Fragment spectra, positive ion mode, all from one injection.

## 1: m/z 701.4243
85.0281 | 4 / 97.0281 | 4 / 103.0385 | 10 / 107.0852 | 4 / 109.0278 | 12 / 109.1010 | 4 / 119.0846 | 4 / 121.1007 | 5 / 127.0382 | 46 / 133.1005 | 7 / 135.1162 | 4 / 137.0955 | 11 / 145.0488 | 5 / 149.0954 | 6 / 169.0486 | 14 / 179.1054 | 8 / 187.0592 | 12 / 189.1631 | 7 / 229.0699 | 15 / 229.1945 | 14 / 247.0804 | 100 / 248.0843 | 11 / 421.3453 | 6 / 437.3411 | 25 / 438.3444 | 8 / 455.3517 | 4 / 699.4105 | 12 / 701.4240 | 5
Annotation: Ion C40H61O10+, likely [M+H]+ of C40H60O10; structure open. Estimated probability 0.87. tR 691 s.
Annotated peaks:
103.0385 C4H7O3+
109.0278 C6H5O2+
109.1010 C8H13+
119.0846 C9H11+
121.1007 C9H13+
127.0382 C6H7O3+
133.1005 C10H13+
135.1162 C10H15+
137.0955 C9H13O+
145.0488 C6H9O4+
149.0954 C10H13O+
169.0486 C8H9O4+
187.0592 C8H11O5+
189.1631 C14H21+
229.0699 C10H13O6+
229.1945 C17H25+
247.0804 C10H15O7+
421.3453 C30H45O+
437.3411 C30H45O2+
455.3517 C30H47O3+
701.4240 C40H61O10+ (precursor)

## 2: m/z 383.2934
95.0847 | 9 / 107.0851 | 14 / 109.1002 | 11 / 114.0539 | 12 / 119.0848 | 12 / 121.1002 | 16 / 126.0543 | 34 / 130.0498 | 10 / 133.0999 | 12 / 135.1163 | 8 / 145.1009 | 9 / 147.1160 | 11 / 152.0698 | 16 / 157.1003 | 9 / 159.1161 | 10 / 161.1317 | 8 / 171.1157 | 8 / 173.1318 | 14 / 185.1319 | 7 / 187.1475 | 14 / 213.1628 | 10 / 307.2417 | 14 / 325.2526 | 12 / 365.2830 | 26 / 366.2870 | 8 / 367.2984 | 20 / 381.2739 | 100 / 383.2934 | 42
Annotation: Tentative composition C26H39O2+. tR 678 s.

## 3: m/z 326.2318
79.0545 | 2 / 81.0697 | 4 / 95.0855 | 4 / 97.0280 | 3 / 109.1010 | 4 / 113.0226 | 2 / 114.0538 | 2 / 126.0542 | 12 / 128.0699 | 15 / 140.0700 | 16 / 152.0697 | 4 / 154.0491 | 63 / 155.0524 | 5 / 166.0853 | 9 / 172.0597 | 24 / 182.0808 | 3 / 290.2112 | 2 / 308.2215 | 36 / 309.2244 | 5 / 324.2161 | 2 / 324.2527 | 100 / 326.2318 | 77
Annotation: Ion C18H32NO4+, likely [M+H]+ of C18H31NO4; structure open. Estimated probability 0.94. tR 713 s.
Annotated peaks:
95.0855 C7H11+
109.1010 C8H13+
126.0542 C6H8NO2+
128.0699 C6H10NO2+
140.0700 C7H10NO2+
154.0491 C7H8NO3+
166.0853 C9H12NO2+
172.0597 C7H10NO4+
308.2215 C18H30NO3+ loss of H2O
326.2318 C18H32NO4+ (precursor)

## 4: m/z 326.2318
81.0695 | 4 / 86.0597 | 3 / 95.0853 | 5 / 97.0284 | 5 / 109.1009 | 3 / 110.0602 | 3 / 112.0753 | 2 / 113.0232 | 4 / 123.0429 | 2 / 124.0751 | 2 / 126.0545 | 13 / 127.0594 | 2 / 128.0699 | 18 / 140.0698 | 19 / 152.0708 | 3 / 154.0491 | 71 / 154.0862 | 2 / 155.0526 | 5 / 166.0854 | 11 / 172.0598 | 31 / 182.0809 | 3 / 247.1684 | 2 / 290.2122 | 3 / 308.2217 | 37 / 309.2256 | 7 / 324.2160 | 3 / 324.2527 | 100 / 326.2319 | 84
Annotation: Ion C18H32NO4+, likely [M+H]+ of C18H31NO4; structure open. Estimated probability 0.94. tR 712 s.
Annotated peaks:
95.0853 C7H11+
97.0284 C5H5O2+
126.0545 C6H8NO2+
128.0699 C6H10NO2+
140.0698 C7H10NO2+
154.0491 C7H8NO3+
166.0854 C9H12NO2+
172.0598 C7H10NO4+
308.2217 C18H30NO3+ loss of H2O
326.2319 C18H32NO4+ (precursor)

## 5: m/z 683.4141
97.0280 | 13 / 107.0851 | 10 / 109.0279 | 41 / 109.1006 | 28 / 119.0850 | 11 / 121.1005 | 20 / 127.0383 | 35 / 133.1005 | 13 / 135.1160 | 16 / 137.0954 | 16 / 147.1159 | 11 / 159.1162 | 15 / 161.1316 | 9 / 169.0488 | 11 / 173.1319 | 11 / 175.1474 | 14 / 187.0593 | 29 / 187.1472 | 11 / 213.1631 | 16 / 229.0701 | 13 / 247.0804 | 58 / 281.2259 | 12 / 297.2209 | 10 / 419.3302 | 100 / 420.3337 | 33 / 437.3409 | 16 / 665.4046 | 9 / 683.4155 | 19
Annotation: Tentative composition C40H59O9+. Estimated probability 0.87. tR 699 s.
Annotated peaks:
97.0280 C5H5O2+
107.0851 C8H11+
109.0279 C6H5O2+
109.1006 C8H13+
119.0850 C9H11+
121.1005 C9H13+
127.0383 C6H7O3+
133.1005 C10H13+
135.1160 C10H15+
137.0954 C9H13O+
147.1159 C11H15+
159.1162 C12H15+
161.1316 C12H17+
169.0488 C8H9O4+
173.1319 C13H17+
175.1474 C13H19+
187.0593 C8H11O5+
187.1472 C14H19+
213.1631 C16H21+
229.0701 C10H13O6+
247.0804 C10H15O7+
281.2259 C21H29+
297.2209 C21H29O+
419.3302 C30H43O+
437.3409 C30H45O2+
665.4046 C40H57O8+ loss of H2O
683.4155 C40H59O9+ (precursor)

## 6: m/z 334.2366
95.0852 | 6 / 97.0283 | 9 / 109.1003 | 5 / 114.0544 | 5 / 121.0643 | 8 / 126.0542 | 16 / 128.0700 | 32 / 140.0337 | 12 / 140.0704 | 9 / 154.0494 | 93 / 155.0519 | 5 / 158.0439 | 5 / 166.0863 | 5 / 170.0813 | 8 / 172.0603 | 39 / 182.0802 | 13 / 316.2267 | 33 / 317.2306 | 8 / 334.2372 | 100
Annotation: Ion C20H32NO3+, likely [M+H]+ of C20H31NO3; structure open. Estimated probability 0.82. tR 703 s.
Annotated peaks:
95.0852 C7H11+
97.0283 C5H5O2+
109.1003 C8H13+
114.0544 C5H8NO2+
121.0643 C8H9O+
126.0542 C6H8NO2+
128.0700 C6H10NO2+
140.0337 C6H6NO3+
140.0704 C7H10NO2+
154.0494 C7H8NO3+
166.0863 C9H12NO2+
170.0813 C8H12NO3+
182.0802 C9H12NO3+
316.2267 C20H30NO2+ loss of H2O
334.2372 C20H32NO3+ (precursor)

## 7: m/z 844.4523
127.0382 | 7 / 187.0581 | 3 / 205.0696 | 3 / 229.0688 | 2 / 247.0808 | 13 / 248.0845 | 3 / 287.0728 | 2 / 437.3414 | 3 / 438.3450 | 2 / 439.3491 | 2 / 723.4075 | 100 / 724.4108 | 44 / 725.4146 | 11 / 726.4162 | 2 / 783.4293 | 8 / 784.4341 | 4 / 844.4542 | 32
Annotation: Ion C44H68NaO14+, likely [M+Na]+ of C44H68O14; structure open. The selected precursor is its M+1 isotope peak. Estimated probability 0.91. tR 678 s.

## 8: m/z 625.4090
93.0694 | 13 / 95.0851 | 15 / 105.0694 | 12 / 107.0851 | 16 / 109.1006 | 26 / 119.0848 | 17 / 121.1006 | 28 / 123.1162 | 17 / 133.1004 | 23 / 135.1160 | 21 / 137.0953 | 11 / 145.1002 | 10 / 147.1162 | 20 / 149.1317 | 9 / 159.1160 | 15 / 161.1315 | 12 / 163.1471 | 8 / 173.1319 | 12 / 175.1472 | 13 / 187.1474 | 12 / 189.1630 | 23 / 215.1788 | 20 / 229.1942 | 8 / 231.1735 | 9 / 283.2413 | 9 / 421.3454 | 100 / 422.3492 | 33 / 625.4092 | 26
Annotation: Tentative composition C38H57O7+. Estimated probability 0.78. tR 686 s.
Annotated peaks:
93.0694 C7H9+
95.0851 C7H11+
105.0694 C8H9+
107.0851 C8H11+
109.1006 C8H13+
119.0848 C9H11+
121.1006 C9H13+
123.1162 C9H15+
133.1004 C10H13+
135.1160 C10H15+
137.0953 C9H13O+
145.1002 C11H13+
147.1162 C11H15+
149.1317 C11H17+
159.1160 C12H15+
161.1315 C12H17+
163.1471 C12H19+
173.1319 C13H17+
175.1472 C13H19+
187.1474 C14H19+
189.1630 C14H21+
215.1788 C16H23+
229.1942 C17H25+
231.1735 C16H23O+
283.2413 C21H31+
421.3454 C30H45O+
625.4092 C38H57O7+ (precursor)

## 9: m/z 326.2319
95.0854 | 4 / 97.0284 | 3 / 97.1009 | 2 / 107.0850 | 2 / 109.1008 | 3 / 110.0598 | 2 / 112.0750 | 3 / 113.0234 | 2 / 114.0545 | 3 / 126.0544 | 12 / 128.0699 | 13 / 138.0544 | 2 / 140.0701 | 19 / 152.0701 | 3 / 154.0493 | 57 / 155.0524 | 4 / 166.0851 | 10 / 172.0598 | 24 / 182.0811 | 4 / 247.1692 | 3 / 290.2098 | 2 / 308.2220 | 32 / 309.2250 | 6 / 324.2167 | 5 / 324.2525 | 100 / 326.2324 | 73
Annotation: Ion C18H32NO4+, likely [M+H]+ of C18H31NO4; structure open. Estimated probability 0.94. tR 710 s.
Annotated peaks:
95.0854 C7H11+
126.0544 C6H8NO2+
128.0699 C6H10NO2+
140.0701 C7H10NO2+
154.0493 C7H8NO3+
172.0598 C7H10NO4+
182.0811 C9H12NO3+
308.2220 C18H30NO3+ loss of H2O
326.2324 C18H32NO4+ (precursor)

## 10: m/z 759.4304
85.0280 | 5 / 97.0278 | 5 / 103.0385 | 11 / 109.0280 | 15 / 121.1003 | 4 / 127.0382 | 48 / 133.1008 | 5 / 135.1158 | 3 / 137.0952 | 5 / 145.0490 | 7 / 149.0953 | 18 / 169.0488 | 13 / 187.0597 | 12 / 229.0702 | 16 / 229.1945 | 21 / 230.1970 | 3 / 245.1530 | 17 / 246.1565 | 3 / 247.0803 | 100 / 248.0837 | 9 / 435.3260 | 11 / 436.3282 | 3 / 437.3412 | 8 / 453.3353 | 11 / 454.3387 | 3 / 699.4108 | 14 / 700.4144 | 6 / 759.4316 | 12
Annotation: Tentative composition C42H63O12+. Estimated probability 0.80. tR 683 s.
Annotated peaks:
85.0280 C4H5O2+
97.0278 C5H5O2+
103.0385 C4H7O3+
109.0280 C6H5O2+
127.0382 C6H7O3+
133.1008 C10H13+
137.0952 C9H13O+
145.0490 C6H9O4+
149.0953 C10H13O+
169.0488 C8H9O4+
187.0597 C8H11O5+
229.0702 C10H13O6+
229.1945 C17H25+
245.1530 C16H21O2+
247.0803 C10H15O7+
435.3260 C30H43O2+
437.3412 C30H45O2+
453.3353 C30H45O3+
699.4108 C40H59O10+ loss of C2H4O2
759.4316 C42H63O12+ (precursor)

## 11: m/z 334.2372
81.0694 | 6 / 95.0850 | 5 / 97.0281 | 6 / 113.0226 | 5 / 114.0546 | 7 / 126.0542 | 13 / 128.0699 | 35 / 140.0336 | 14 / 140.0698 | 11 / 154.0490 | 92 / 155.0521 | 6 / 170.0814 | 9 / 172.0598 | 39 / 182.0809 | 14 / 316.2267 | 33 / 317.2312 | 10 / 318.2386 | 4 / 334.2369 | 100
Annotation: Ion C20H32NO3+, likely [M+H]+ of C20H31NO3; structure open. Estimated probability 0.82. tR 701 s.
Annotated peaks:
81.0694 C6H9+
95.0850 C7H11+
97.0281 C5H5O2+
113.0226 C5H5O3+
114.0546 C5H8NO2+
126.0542 C6H8NO2+
128.0699 C6H10NO2+
140.0336 C6H6NO3+
140.0698 C7H10NO2+
154.0490 C7H8NO3+
170.0814 C8H12NO3+
182.0809 C9H12NO3+
316.2267 C20H30NO2+ loss of H2O
334.2369 C20H32NO3+ (precursor)

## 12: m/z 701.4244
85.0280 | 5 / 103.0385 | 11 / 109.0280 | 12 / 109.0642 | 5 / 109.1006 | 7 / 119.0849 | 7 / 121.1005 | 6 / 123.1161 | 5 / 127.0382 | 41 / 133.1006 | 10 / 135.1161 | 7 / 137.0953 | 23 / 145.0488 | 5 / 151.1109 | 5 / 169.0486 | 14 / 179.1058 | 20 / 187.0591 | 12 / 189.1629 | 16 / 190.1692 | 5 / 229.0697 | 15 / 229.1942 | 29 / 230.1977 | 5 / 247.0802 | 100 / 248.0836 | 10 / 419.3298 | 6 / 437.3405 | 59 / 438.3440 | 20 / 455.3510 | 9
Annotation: Ion C40H61O10+, likely [M+H]+ of C40H60O10; structure open. Estimated probability 0.87. tR 677 s.
Annotated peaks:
85.0280 C4H5O2+
103.0385 C4H7O3+
109.0280 C6H5O2+
109.0642 C7H9O+
109.1006 C8H13+
119.0849 C9H11+
121.1005 C9H13+
123.1161 C9H15+
127.0382 C6H7O3+
133.1006 C10H13+
135.1161 C10H15+
137.0953 C9H13O+
145.0488 C6H9O4+
151.1109 C10H15O+
169.0486 C8H9O4+
179.1058 C11H15O2+
187.0591 C8H11O5+
189.1629 C14H21+
229.0697 C10H13O6+
229.1942 C17H25+
247.0802 C10H15O7+
419.3298 C30H43O+
437.3405 C30H45O2+
455.3510 C30H47O3+

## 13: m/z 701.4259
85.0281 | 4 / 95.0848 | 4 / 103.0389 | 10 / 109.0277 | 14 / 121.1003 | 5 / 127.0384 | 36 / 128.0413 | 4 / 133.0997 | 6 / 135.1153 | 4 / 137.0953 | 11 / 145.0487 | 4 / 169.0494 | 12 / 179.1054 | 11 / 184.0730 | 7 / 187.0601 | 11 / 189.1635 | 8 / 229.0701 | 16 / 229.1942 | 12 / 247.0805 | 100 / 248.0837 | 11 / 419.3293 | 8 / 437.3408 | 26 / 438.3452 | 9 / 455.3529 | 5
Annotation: Ion C40H61O10+, likely [M+H]+ of C40H60O10; structure open. Estimated probability 0.86. tR 711 s.
Annotated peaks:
103.0389 C4H7O3+
109.0277 C6H5O2+
121.1003 C9H13+
127.0384 C6H7O3+
137.0953 C9H13O+
145.0487 C6H9O4+
169.0494 C8H9O4+
187.0601 C8H11O5+
189.1635 C14H21+
229.0701 C10H13O6+
229.1942 C17H25+
247.0805 C10H15O7+
419.3293 C30H43O+
437.3408 C30H45O2+
455.3529 C30H47O3+

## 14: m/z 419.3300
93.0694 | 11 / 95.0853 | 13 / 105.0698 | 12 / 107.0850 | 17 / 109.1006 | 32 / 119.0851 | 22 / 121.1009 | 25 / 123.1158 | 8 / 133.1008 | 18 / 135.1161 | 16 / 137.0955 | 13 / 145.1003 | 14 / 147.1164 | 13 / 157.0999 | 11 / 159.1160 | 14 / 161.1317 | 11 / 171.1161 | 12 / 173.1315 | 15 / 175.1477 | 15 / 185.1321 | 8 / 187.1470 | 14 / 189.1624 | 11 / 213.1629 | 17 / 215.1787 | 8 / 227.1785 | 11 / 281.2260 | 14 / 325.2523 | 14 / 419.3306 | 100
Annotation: Tentative composition C30H43O+. Estimated probability 0.76. tR 701 s.
Annotated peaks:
93.0694 C7H9+
95.0853 C7H11+
105.0698 C8H9+
107.0850 C8H11+
109.1006 C8H13+
119.0851 C9H11+
121.1009 C9H13+
133.1008 C10H13+
135.1161 C10H15+
137.0955 C9H13O+
145.1003 C11H13+
147.1164 C11H15+
159.1160 C12H15+
161.1317 C12H17+
171.1161 C13H15+
173.1315 C13H17+
175.1477 C13H19+
185.1321 C14H17+
187.1470 C14H19+
213.1629 C16H21+
215.1787 C16H23+
227.1785 C17H23+
281.2260 C21H29+
325.2523 C23H33O+ loss of C7H10
419.3306 C30H43O+ (precursor)

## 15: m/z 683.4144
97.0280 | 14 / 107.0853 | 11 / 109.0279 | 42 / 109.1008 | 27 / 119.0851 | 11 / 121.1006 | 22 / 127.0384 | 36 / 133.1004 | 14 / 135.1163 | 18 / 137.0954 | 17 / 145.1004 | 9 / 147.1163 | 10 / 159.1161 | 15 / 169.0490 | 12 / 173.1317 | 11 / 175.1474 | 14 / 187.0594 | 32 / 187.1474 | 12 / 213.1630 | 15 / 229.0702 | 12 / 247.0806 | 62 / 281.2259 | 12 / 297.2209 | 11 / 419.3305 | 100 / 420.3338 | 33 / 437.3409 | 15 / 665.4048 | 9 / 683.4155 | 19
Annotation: Tentative composition C40H59O9+. Estimated probability 0.87. tR 701 s.
Annotated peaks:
97.0280 C5H5O2+
107.0853 C8H11+
109.0279 C6H5O2+
109.1008 C8H13+
119.0851 C9H11+
121.1006 C9H13+
127.0384 C6H7O3+
133.1004 C10H13+
135.1163 C10H15+
137.0954 C9H13O+
145.1004 C11H13+
147.1163 C11H15+
159.1161 C12H15+
169.0490 C8H9O4+
173.1317 C13H17+
175.1474 C13H19+
187.0594 C8H11O5+
187.1474 C14H19+
213.1630 C16H21+
229.0702 C10H13O6+
247.0806 C10H15O7+
281.2259 C21H29+
297.2209 C21H29O+
419.3305 C30H43O+
437.3409 C30H45O2+
665.4048 C40H57O8+ loss of H2O
683.4155 C40H59O9+ (precursor)

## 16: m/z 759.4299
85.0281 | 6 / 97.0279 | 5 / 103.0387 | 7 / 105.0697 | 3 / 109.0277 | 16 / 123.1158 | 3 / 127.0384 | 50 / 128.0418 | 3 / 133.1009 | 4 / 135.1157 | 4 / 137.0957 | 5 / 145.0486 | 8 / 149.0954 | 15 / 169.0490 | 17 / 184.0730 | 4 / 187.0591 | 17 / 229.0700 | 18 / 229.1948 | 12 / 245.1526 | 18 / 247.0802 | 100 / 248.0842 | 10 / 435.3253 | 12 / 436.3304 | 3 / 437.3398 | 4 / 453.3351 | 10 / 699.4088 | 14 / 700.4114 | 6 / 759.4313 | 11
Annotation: Tentative composition C42H63O12+. Estimated probability 0.80. tR 687 s.
Annotated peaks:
85.0281 C4H5O2+
97.0279 C5H5O2+
103.0387 C4H7O3+
109.0277 C6H5O2+
127.0384 C6H7O3+
133.1009 C10H13+
137.0957 C9H13O+
145.0486 C6H9O4+
149.0954 C10H13O+
169.0490 C8H9O4+
187.0591 C8H11O5+
229.0700 C10H13O6+
229.1948 C17H25+
245.1526 C16H21O2+
247.0802 C10H15O7+
435.3253 C30H43O2+
437.3398 C30H45O2+
453.3351 C30H45O3+
699.4088 C40H59O10+ loss of C2H4O2
759.4313 C42H63O12+ (precursor)

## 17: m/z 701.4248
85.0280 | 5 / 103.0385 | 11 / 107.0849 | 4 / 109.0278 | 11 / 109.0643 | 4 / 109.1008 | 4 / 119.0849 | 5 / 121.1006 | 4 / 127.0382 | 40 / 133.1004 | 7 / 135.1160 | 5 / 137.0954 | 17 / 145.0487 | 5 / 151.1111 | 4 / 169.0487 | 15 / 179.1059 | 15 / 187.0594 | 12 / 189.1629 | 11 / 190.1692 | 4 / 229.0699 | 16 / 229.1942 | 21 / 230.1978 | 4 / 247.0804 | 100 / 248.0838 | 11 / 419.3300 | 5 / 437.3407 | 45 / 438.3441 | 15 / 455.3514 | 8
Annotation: Ion C40H61O10+, likely [M+H]+ of C40H60O10; structure open. Estimated probability 0.87. tR 679 s.
Annotated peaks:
85.0280 C4H5O2+
103.0385 C4H7O3+
109.0278 C6H5O2+
109.1008 C8H13+
119.0849 C9H11+
121.1006 C9H13+
127.0382 C6H7O3+
133.1004 C10H13+
135.1160 C10H15+
137.0954 C9H13O+
145.0487 C6H9O4+
151.1111 C10H15O+
169.0487 C8H9O4+
179.1059 C11H15O2+
187.0594 C8H11O5+
189.1629 C14H21+
229.0699 C10H13O6+
229.1942 C17H25+
247.0804 C10H15O7+
419.3300 C30H43O+
437.3407 C30H45O2+
455.3514 C30H47O3+

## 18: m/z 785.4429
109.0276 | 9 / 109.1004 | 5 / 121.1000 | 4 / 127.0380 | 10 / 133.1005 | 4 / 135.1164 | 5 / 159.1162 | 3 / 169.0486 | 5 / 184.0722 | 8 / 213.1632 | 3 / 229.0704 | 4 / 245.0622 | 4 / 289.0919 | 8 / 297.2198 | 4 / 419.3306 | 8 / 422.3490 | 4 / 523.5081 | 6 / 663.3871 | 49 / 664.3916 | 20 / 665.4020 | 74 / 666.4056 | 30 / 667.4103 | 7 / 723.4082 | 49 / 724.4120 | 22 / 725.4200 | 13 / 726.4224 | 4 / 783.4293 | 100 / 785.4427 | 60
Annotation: Ion C42H66NaO12+, likely [M+Na]+ of C42H66O12; structure open. Estimated probability 0.93. tR 697 s.
Annotated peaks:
109.0276 C6H5O2+
109.1004 C8H13+
127.0380 C6H7O3+
133.1005 C10H13+
135.1164 C10H15+
169.0486 C8H9O4+
245.0622 C8H14NaO7+
289.0919 C12H17O8+
725.4200 C40H62NaO10+ loss of C2H4O2
785.4427 C42H66NaO12+ (precursor)

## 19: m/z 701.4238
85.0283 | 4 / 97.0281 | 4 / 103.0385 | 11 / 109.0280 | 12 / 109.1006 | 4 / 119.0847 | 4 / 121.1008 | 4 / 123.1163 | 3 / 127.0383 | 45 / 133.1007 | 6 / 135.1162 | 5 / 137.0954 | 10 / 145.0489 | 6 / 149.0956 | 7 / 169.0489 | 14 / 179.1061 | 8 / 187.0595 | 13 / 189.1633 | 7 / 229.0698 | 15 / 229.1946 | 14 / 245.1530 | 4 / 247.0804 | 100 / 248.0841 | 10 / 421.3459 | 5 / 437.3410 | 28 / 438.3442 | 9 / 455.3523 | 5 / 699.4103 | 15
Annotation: Ion C40H61O10+, likely [M+H]+ of C40H60O10; structure open. Estimated probability 0.87. tR 688 s.
Annotated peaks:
103.0385 C4H7O3+
109.0280 C6H5O2+
121.1008 C9H13+
127.0383 C6H7O3+
133.1007 C10H13+
135.1162 C10H15+
137.0954 C9H13O+
145.0489 C6H9O4+
149.0956 C10H13O+
169.0489 C8H9O4+
179.1061 C11H15O2+
187.0595 C8H11O5+
189.1633 C14H21+
229.0698 C10H13O6+
229.1946 C17H25+
245.1530 C16H21O2+
247.0804 C10H15O7+
421.3459 C30H45O+
437.3410 C30H45O2+
455.3523 C30H47O3+

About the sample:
Organism or sample type: Melophlus (sponge)
This injection: material: frozen sponge tissue; extract: dichloromethane-methanol (1:1); method: C18 reversed phase, positive ESI, Bruker ImpactII Qq-TOF; setting: Guam
Study: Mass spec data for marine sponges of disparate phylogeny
Keywords: Marine sponge, Natural products
